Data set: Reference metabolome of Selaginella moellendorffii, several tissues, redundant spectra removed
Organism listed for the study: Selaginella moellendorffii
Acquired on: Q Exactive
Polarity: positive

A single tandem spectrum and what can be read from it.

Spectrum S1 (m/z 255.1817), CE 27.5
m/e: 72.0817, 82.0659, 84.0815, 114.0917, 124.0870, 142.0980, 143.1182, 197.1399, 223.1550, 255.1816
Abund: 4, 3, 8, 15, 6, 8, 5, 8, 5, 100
label: C4H10N+, C5H8N+, C5H10N+, C6H12NO+, C6H10N3+, C6H12N3O+, C7H15N2O+, C9H17N4O+, C11H19N4O+, C12H23N4O2+ (precursor)
Call: Best ion formula, uncertain: C12H23N4O2+.
